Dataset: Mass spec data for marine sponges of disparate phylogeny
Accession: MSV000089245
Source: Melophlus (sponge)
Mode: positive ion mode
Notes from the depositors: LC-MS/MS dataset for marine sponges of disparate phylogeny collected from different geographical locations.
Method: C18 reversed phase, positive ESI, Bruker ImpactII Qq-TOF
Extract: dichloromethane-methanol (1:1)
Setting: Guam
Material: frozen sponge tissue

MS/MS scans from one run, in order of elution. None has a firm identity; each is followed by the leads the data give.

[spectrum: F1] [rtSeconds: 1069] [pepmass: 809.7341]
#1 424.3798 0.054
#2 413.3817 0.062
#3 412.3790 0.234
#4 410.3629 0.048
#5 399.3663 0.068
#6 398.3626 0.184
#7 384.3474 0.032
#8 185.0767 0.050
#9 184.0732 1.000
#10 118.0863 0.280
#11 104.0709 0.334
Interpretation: Small ions: 118.0863 C5H12NO2+, 104.0709 C4H10NO2+.

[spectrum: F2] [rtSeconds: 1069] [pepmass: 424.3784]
#1 424.3779 0.234 (C26H50NO3+ (precursor))
#2 422.3518 0.021
#3 421.3475 0.024
#4 392.3518 0.026
#5 118.0862 0.124 (C5H12NO2+)
#6 105.0744 0.039
#7 104.0706 1.000 (C4H10NO2+)
Interpretation: Best ion formula, uncertain: C26H50NO3+. Class: Carboxylic acids and derivatives. (p = 0.57)

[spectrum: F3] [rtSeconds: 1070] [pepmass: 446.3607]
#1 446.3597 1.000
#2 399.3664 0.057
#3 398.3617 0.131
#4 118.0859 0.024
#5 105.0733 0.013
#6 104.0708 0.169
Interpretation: Small ions: 118.0859 C5H12NO2+, 104.0708 C4H10NO2+.

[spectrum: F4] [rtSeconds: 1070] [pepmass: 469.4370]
#1 426.3845 0.055
#2 425.3814 0.282
#3 424.3785 0.975 (C26H50NO3+ (loss of C2H7N))
#4 118.0858 0.235 (C5H12NO2+)
#5 104.0707 1.000 (C4H10NO2+)
Interpretation: Best ion formula, uncertain: C28H57N2O3+. (p = 0.61)

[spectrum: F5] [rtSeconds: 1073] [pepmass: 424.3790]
#1 424.3776 0.295 (C26H50NO3+ (precursor))
#2 421.3486 0.021
#3 392.3512 0.059 (C25H46NO2+ (loss of CH4O))
#4 119.0894 0.065
#5 118.0859 1.000 (C5H12NO2+)
#6 105.0735 0.032
#7 104.0705 0.747 (C4H10NO2+)
#8 95.0856 0.022
#9 90.0557 0.022
Interpretation: Best ion formula, uncertain: C26H50NO3+. Class: Carboxylic acids and derivatives. (p = 0.57)

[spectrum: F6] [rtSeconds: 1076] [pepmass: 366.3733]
#1 366.3718 1.000 (C24H48NO+ (precursor))
#2 364.2821 0.056
#3 350.3492 0.045
#4 349.3452 0.216 (C24H45O+ (loss of NH3))
#5 331.3339 0.045 (C24H43+ (loss of H2O + NH3))
#6 140.0703 0.046
#7 126.0545 0.072
#8 121.1004 0.036 (C9H13+)
#9 114.0906 0.035 (C6H12NO+)
#10 97.1011 0.084 (C7H13+)
#11 95.0853 0.055 (C7H11+)
#12 83.0856 0.069 (C6H11+)
#13 81.0699 0.039 (C6H9+)
#14 69.0702 0.041 (C5H9+)
Interpretation: Probably FA 24:1 amide, C24H47NO, as [M+H]+. (p = 0.74)

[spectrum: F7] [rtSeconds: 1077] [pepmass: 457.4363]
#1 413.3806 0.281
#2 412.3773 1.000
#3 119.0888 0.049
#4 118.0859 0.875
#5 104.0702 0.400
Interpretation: Formula candidates: C27H57N2O3+ (score 0.32, explains 77%). Precursor loses C2H7N to 412.3773. Small ions: 118.0859 C5H12NO2+, 104.0702 C4H10NO2+.

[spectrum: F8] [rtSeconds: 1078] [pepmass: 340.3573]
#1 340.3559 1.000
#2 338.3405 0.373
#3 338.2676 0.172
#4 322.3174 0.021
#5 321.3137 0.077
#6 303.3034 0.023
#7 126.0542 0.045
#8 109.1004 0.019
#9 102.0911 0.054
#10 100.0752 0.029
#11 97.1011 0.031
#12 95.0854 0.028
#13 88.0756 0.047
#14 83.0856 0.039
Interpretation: Ion formula C22H46NO+; adduct and structure open. This scan alone may not settle the call.
